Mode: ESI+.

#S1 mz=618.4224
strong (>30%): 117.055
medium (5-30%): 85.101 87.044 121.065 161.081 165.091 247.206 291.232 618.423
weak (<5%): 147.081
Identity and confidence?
[M+NH4]+ of C32H56O10; a weak lead is CCCCCCCCCc1ccc(OCCOCCOCCOCCOCCOCCOCCOCC(=O)OC)cc1 or something close to it. Class: Phenol ethers. Confidence 0.53. Observed at 654 s.
Possible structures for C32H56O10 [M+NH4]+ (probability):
- CCCCCCCCCc1ccc(OCCOCCOCCOCCOCCOCCOCCOCC(=O)OC)cc1, p=0.35
- CCCCCCCCCc1ccc(OCCOCCOCCOCCOCCOCCOCCOCCC(=O)O)cc1, p=0.07
- something else, p=0.58
Peak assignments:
- 85.101: C6H13+
- 87.044: C4H7O2+
- 117.055: C5H9O3+
- 121.065: C8H9O+
- 147.081: C10H11O+
- 161.081: C7H13O4+
- 165.091: C10H13O2+
- 247.206: C17H27O+
- 291.232: C19H31O2+
- 618.423: C32H60NO10+ (precursor)

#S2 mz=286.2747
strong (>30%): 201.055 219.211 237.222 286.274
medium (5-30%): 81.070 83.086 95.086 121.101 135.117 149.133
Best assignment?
Ion formula C17H36NO2+; adduct and structure open. Confidence 1.00. Observed at 564 s.
Peak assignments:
- 81.070: C6H9+
- 83.086: C6H11+
- 95.086: C7H11+
- 121.101: C9H13+
- 135.117: C10H15+
- 149.133: C11H17+
- 219.211: C16H27+ (CH9NO2 lost)
- 237.222: C16H29O+ (CH7NO lost)
- 286.274: C17H36NO2+ (precursor)

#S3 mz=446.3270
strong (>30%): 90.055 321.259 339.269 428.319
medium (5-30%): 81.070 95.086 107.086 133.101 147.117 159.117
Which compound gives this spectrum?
[M+H-H2O]+ of C27H45NO5; a weak lead is Sarcoursodeoxycholic acid, CC(CCC(=O)N(C)CC(=O)O)C1CCC2C3C(O)CC4CC(O)CCC4(C)C3CCC12C or something close to it. Class: Steroids and steroid derivatives. Confidence 0.64. Observed at 577 s.
Peak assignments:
- 81.070: C6H9+
- 90.055: C3H8NO2+
- 95.086: C7H11+
- 107.086: C8H11+
- 147.117: C11H15+
- 159.117: C12H15+
- 321.259: C24H33+
- 339.269: C24H35O+

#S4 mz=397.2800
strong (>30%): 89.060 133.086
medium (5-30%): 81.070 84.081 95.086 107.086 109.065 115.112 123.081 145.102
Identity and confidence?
By mass alone: 145.102 C11H13+, 123.081 C8H11O+, 115.112 C7H15O+, 109.065 C7H9O+, 107.086 C8H11+, 95.086 C7H11+, 89.060 C4H9O2+, 84.081 C5H10N+, 81.070 C6H9+. Observed at 417 s.

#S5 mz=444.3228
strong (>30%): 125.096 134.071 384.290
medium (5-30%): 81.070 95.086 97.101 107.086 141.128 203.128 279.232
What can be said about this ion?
Ranked ion formulas (unconfirmed): C26H42N3O3+, score 0.74. The first would be C26H41N3O3 as [M+H]+. If C26H42N3O3+: assigned ions: 384.290 C25H38NO2+, 279.232 C18H31O2+, 141.128 C9H17O+, 134.071 C7H8N3+, 125.096 C8H13O+, 107.086 C8H11+, 97.101 C7H13+, 95.086 C7H11+, 81.070 C6H9+. Observed at 664 s.

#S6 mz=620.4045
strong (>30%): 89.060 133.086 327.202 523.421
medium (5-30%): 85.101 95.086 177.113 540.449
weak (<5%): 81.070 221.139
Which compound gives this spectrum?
[M+NH4]+ of C28H58O11S; probably CCCCCCCCCCCCCCOCCOCCOCCOCCOCCOCCOCCOS(=O)(=O)O or a near isomer. Class: Organic sulfuric acids and derivatives. Confidence 0.71. Observed at 759 s.
Possible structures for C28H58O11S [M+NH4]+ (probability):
- CCCCCCCCCCCCCCOCCOCCOCCOCCOCCOCCOCCOS(=O)(=O)O, p=0.71
- something else, p=0.29
Peak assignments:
- 81.070: C6H9+
- 85.101: C6H13+
- 89.060: C4H9O2+
- 95.086: C7H11+
- 177.113: C8H17O4+
- 221.139: C10H21O5+
- 327.202: C14H31O8+
- 523.421: C28H59O8+ (H3NO3S lost)

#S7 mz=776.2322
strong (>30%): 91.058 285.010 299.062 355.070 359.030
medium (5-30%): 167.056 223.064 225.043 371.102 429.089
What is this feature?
Likely siloxane background ion. Confidence 0.95. Observed at 760 s.

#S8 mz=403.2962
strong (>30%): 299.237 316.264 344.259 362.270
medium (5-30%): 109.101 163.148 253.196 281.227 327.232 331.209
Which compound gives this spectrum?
Ion formula probably C24H39N2O3+. Confidence 0.77. Observed at 392 s.
Peak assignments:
- 109.101: C8H13+
- 163.148: C12H19+
- 253.196: C19H25+
- 281.227: C21H29+
- 299.237: C21H31O+
- 316.264: C21H34NO+ (C3H5NO2 lost)
- 327.232: C22H31O2+ (C2H8N2O lost)
- 344.259: C22H34NO2+ (C2H5NO lost)
- 362.270: C22H36NO3+ (C2H3N lost)

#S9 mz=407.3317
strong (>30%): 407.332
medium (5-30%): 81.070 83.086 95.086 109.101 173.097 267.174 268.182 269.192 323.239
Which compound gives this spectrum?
Ion C29H43O+, likely [M+H]+ of C29H42O; structure open. Class: Steroids and steroid derivatives. Confidence 0.77. Observed at 741 s.
Possible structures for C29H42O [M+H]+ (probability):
- CCC(C=CC(C)C1CCC2C3=C(CCC21C)C1(C)CCC(=O)C=C1C=C3)C(C)C, p=0.32
- something else, p=0.68
Peak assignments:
- 81.070: C6H9+
- 83.086: C6H11+
- 95.086: C7H11+
- 109.101: C8H13+
- 173.097: C12H13O+
- 267.174: C19H23O+
- 268.182: C19H24O+•
- 407.332: C29H43O+ (precursor)

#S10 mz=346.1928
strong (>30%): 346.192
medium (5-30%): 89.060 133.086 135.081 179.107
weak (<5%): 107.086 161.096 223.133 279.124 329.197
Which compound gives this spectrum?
By mass alone: 135.081 C9H11O+, 107.086 C8H11+, 89.060 C4H9O2+. Observed at 433 s.

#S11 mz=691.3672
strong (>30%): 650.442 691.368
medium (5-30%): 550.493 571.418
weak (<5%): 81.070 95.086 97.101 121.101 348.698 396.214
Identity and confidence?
By mass alone: 95.086 C7H11+, 81.070 C6H9+. Observed at 785 s.

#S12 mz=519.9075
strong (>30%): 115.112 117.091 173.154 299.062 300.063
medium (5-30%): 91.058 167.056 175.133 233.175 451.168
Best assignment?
By mass alone: 173.154 C10H21O2+, 117.091 C6H13O2+, 115.112 C7H15O+. Observed at 727 s.

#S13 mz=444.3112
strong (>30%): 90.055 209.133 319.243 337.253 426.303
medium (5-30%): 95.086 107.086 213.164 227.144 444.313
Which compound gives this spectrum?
Ion C27H42NO4+, likely [M+H-2H2O]+ of C27H45NO6; structure open. Class: Steroids and steroid derivatives. Confidence 0.76. Observed at 506 s.
Possible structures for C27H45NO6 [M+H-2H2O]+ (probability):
- Ala-aMCA, CC(NC(=O)CCC(C)C1CCC2C3C(O)C(O)C4CC(O)CCC4(C)C3CCC12C)C(=O)O (in silico), p=0.22
- something else, p=0.78
Peak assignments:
- 90.055: C3H8NO2+
- 95.086: C7H11+
- 107.086: C8H11+
- 209.133: C16H17+
- 213.164: C16H21+
- 227.144: C16H19O+
- 319.243: C24H31+
- 337.253: C24H33O+
- 444.313: C27H42NO4+ (precursor)

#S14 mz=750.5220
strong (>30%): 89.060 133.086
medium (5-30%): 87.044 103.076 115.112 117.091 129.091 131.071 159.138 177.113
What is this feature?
By mass alone: 159.138 C9H19O2+, 131.071 C6H11O3+, 129.091 C7H13O2+, 117.091 C6H13O2+, 115.112 C7H15O+, 103.076 C5H11O2+, 89.060 C4H9O2+, 87.044 C4H7O2+. Observed at 495 s.

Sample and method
Source given for the study: environmental samples
Acquired on: Q Exactive
Preparation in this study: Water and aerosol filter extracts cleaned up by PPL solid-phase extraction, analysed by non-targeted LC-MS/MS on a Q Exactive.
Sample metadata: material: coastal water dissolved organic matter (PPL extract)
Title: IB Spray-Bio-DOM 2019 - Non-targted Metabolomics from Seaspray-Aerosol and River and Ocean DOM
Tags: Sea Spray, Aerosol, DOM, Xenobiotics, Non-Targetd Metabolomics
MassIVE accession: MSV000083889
